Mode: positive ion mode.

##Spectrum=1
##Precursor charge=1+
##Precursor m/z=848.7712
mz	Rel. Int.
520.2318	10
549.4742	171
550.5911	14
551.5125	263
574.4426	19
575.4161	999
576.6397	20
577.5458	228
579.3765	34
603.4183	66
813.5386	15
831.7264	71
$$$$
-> Best ion formula, uncertain: C53H102NO6+. Much of the strong signal is not assigned to this ion. Eluted at 1848 s.

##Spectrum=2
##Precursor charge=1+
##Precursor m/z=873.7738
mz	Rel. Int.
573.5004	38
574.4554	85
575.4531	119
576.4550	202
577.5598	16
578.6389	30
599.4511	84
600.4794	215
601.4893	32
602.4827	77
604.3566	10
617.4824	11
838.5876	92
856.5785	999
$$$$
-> Best ion formula, uncertain: C55H102NO6+. What was isolated is the M+1 isotope of that ion. Eluted at 1855 s.

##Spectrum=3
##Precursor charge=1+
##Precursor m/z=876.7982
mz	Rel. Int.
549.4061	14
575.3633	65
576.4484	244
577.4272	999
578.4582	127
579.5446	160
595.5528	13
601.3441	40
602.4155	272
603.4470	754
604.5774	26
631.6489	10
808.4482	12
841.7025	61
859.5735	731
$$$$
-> Best ion formula, uncertain: C55H106NO6+. A better scan would help confirm this. Much of the strong signal is not assigned to this ion. Eluted at 1857 s.

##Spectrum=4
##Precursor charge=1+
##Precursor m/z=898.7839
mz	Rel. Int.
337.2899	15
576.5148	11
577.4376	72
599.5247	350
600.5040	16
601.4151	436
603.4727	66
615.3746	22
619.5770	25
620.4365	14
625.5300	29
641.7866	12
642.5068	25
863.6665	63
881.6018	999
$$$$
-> Best ion formula, uncertain: C57H104NO6+. A better scan would help confirm this. Much of the strong signal is not assigned to this ion. Eluted at 1858 s.

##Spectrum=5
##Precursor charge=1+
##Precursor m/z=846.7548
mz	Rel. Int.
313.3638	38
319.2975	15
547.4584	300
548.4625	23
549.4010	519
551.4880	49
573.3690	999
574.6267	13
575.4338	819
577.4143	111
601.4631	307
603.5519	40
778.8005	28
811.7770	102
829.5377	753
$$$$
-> Best ion formula, uncertain: C53H100NO6+. A better scan would help confirm this. Much of the strong signal is not assigned to this ion. Eluted at 1863 s.

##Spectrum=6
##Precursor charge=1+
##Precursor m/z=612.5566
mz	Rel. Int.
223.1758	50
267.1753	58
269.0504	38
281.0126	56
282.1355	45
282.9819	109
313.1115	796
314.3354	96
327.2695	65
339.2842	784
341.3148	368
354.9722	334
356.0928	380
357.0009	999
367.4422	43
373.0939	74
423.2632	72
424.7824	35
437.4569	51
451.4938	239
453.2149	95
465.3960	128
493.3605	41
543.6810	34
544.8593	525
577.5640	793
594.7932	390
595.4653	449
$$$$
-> Best ion formula, uncertain: C37H74NO5+. Much of the strong signal is not assigned to this ion. Eluted at 1875 s.

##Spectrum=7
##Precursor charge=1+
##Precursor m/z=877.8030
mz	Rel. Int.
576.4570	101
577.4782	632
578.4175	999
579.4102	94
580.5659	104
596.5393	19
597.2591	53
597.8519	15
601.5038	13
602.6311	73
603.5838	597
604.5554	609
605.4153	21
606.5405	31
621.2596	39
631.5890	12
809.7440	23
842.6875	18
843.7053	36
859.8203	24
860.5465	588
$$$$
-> Best ion formula, uncertain: C55H106NO6+. What was isolated is the M+1 isotope of that ion. Eluted at 1883 s.

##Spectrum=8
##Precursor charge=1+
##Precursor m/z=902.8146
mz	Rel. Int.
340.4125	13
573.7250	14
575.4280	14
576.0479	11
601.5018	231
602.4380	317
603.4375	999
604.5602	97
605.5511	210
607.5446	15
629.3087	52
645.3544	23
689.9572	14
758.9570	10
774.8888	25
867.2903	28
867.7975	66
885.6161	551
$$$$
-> Best ion formula, uncertain: C57H108NO6+. A better scan would help confirm this. Much of the strong signal is not assigned to this ion. Eluted at 1887 s.

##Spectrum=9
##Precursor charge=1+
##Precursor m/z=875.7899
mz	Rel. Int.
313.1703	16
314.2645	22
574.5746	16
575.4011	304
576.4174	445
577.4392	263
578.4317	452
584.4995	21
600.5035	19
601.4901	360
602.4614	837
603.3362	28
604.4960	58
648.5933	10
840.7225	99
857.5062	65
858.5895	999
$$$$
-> Best ion formula, uncertain: C55H104NO6+. What was isolated is the M+1 isotope of that ion. Eluted at 1905 s.

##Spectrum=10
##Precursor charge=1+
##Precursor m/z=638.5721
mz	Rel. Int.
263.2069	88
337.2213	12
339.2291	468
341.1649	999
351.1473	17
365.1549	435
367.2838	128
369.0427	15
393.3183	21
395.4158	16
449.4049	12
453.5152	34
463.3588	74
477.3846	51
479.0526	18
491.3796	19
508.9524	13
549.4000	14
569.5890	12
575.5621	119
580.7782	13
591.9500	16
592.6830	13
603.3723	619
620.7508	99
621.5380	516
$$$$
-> Best ion formula, uncertain: C39H76NO5+. A better scan would help confirm this. Eluted at 1906 s.

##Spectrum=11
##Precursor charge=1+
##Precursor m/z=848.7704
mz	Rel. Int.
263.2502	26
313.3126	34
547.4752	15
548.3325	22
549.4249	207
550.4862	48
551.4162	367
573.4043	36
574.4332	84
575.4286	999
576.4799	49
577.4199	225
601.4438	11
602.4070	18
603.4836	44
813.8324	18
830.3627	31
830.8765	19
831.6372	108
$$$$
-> Best ion formula, uncertain: C53H102NO6+. Much of the strong signal is not assigned to this ion. Eluted at 1911 s.

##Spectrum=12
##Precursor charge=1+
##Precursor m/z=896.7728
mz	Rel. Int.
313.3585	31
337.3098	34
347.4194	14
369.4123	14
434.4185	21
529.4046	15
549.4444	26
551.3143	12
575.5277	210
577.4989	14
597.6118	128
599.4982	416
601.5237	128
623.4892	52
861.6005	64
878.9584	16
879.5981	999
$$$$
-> Fragment formulas: 599.4982 C39H67O4+, 575.5277 C34H71O6+. The ion is C57H102NO6+. Much of the strong signal is not assigned to this ion. Eluted at 1919 s.

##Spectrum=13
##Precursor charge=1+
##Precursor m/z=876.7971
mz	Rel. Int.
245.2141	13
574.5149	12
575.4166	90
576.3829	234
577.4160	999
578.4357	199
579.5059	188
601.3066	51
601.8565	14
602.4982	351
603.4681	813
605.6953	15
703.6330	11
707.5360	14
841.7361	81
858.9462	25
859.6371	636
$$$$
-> Best ion formula, uncertain: C55H106NO6+. Much of the strong signal is not assigned to this ion. Eluted at 1923 s.

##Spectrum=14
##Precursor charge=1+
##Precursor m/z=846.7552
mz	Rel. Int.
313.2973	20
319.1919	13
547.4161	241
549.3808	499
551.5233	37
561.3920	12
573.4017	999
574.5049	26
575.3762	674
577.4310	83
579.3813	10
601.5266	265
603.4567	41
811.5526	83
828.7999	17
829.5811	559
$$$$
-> Best ion formula, uncertain: C53H100NO6+. Much of the strong signal is not assigned to this ion. Eluted at 1932 s.

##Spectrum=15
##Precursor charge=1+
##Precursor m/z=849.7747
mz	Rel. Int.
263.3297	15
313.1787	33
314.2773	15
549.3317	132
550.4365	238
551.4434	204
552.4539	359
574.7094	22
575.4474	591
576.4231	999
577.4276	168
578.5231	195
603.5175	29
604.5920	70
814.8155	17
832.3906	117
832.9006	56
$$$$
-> Best ion formula, uncertain: C53H102NO6+. What was isolated is the M+1 isotope of that ion. Eluted at 1933 s.

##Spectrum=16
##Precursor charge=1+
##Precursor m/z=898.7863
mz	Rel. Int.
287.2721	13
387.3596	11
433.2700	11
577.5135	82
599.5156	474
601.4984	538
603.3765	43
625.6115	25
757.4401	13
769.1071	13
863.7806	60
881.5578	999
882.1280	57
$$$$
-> Best ion formula, uncertain: C57H104NO6+. A better scan would help confirm this. Much of the strong signal is not assigned to this ion. Eluted at 1934 s.

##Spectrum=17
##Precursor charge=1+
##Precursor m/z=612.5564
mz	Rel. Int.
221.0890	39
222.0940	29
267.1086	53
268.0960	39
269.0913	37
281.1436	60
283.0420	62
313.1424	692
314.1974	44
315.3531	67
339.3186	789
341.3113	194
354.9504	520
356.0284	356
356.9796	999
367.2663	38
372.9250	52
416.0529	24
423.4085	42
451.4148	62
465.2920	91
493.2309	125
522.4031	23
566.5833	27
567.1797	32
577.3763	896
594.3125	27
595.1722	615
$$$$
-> Best ion formula, uncertain: C37H74NO5+. Much of the strong signal is not assigned to this ion. Eluted at 1936 s.

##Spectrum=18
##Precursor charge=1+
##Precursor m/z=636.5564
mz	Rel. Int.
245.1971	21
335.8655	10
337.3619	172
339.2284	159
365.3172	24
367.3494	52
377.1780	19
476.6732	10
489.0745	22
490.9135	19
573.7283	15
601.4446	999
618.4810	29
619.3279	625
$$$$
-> Best ion formula, uncertain: C39H74NO5+. A better scan would help confirm this. Much of the strong signal is not assigned to this ion. Eluted at 1942 s.

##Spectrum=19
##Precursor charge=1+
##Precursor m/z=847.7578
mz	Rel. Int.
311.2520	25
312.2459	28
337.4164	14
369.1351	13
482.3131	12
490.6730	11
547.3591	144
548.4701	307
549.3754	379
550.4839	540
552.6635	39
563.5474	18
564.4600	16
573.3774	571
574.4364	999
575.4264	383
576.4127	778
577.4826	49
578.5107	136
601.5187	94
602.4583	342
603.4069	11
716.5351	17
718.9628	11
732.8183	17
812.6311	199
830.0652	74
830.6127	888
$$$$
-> Best ion formula, uncertain: C53H100NO6+. What was isolated is the M+1 isotope of that ion. Eluted at 1947 s.

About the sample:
Organism or sample type: Mus musculus
Acquired on: LTQ-FT Thermo Scientific
Sample metadata: material: hepatocyte lipid droplets; treatment: fasted, normal chow diet; method: phospholipid positive mode LC-MS, FT-ICR; genotype: wild type
Title: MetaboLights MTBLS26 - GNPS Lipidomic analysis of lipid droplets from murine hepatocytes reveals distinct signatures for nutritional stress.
Keywords: murine
